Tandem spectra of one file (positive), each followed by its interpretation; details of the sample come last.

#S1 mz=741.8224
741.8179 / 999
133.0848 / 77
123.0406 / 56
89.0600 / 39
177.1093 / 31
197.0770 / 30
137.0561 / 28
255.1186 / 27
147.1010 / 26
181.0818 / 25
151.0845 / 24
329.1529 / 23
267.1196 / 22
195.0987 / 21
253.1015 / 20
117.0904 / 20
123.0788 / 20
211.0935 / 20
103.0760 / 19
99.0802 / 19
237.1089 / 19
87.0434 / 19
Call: Small ions: 103.0760 C5H11O2+, 89.0600 C4H9O2+, 87.0434 C4H7O2+. Observed at 577 s.

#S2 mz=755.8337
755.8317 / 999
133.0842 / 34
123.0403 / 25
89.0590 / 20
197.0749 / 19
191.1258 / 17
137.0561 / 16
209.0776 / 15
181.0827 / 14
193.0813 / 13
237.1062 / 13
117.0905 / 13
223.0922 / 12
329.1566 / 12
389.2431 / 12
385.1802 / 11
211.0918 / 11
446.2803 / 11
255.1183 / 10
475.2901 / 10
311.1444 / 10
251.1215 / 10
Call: Small ions: 89.0590 C4H9O2+. Observed at 616 s.

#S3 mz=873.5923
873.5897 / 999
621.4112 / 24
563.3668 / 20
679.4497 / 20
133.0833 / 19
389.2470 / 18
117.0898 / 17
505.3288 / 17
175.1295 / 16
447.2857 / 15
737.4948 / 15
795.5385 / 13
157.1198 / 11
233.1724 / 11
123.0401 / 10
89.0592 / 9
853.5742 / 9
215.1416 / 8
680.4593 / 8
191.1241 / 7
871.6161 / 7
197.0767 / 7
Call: Small ions: 89.0592 C4H9O2+. Observed at 589 s.

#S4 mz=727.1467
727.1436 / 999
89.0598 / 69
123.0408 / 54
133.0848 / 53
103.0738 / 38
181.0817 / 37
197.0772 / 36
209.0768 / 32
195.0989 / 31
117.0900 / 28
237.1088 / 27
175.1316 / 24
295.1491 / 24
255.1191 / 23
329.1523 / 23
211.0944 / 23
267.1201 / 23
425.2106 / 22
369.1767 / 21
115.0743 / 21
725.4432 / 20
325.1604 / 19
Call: Small ions: 89.0598 C4H9O2+. Observed at 579 s.

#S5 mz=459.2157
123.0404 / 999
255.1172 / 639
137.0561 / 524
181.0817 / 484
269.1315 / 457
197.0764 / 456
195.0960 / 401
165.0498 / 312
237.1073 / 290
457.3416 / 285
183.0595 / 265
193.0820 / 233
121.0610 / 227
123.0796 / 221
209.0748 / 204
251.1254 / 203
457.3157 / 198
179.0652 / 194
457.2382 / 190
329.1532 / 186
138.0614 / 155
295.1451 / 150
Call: Tentative formulas, best first: C21H35N2O7S+ 0.22. Observed at 638 s.

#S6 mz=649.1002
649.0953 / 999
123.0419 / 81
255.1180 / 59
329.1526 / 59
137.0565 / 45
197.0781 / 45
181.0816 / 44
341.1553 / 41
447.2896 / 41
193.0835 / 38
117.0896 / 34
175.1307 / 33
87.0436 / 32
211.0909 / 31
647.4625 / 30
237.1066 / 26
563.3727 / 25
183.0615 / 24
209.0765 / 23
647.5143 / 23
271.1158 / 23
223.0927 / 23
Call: Small ions: 87.0436 C4H7O2+. Observed at 578 s.

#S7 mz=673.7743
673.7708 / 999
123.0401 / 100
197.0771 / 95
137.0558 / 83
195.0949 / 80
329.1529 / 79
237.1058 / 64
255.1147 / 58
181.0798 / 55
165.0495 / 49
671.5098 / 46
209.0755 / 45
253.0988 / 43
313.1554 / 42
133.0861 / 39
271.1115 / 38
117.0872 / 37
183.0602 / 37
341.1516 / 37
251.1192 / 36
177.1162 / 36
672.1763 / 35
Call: Small ions: 133.0861 C6H13O3+. Observed at 562 s.

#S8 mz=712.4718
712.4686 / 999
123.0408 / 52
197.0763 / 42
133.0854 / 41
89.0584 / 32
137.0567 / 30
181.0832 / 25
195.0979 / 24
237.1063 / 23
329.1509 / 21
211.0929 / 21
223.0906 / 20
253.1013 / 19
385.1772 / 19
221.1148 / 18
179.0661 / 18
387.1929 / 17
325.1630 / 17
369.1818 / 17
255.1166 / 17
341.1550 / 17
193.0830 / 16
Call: Unassigned. Observed at 581 s.

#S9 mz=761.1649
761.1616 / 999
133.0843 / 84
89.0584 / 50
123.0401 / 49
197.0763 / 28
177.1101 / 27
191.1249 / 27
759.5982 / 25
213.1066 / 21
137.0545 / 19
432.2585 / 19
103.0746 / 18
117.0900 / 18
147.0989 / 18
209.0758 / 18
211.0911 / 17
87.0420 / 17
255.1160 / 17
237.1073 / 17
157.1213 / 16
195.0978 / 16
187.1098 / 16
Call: Unknown. Observed at 588 s.

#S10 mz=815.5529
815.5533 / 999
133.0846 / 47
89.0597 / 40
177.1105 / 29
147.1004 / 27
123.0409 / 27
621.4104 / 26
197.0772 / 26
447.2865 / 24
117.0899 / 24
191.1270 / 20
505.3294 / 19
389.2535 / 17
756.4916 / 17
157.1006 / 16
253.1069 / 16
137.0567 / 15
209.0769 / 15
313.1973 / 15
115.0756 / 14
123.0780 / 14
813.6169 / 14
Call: Small ions: 157.1006 C12H13+, 115.0756 C6H11O2+, 89.0597 C4H9O2+. Observed at 572 s.

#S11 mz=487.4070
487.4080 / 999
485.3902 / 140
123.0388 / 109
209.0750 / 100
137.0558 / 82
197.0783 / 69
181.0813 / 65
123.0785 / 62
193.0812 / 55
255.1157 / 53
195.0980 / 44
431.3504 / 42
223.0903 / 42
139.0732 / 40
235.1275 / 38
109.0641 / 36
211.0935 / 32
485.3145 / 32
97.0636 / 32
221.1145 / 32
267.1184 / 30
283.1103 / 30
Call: Unassigned. Observed at 560 s.

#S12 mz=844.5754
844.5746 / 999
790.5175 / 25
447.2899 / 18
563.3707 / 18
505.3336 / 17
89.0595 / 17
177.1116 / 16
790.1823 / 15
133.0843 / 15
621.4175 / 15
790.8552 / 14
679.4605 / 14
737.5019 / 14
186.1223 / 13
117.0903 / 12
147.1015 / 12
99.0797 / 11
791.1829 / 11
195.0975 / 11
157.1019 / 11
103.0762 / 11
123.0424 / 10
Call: Small ions: 157.1019 C12H13+, 147.1015 C7H15O3+, 103.0762 C5H11O2+, 89.0595 C4H9O2+. Observed at 582 s.

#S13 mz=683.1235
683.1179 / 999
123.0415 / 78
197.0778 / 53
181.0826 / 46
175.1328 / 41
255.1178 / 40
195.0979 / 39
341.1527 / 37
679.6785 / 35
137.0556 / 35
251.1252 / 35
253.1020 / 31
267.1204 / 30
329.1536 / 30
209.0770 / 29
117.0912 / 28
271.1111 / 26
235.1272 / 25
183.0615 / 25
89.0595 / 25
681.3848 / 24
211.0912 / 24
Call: Small ions: 117.0912 C6H13O2+, 89.0595 C4H9O2+. Observed at 584 s.

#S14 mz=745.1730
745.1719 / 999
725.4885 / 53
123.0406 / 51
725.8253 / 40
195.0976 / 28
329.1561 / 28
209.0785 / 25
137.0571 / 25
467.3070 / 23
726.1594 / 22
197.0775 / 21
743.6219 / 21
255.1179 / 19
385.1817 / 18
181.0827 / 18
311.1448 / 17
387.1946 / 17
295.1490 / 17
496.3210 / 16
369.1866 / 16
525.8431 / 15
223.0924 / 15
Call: Ion formula probably C36H34NaO16+. Observed at 684 s.

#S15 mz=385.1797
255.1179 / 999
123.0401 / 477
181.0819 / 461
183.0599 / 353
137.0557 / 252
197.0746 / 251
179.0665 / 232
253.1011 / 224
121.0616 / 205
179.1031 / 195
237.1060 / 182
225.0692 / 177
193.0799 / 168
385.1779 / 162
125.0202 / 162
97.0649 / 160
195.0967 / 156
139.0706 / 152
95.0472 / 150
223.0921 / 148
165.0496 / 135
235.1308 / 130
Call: Small ions: 97.0649 C6H9O+. Observed at 634 s.

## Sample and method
Sample origin: Mus musculus
Instrument: maXis
Preparation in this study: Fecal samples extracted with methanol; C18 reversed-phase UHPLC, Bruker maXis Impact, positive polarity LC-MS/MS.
Extract: methanol
Method: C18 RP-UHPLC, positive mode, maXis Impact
Material: feces
Study: SEED Mouse Fecal
Tags: mouse, fecal, SEED
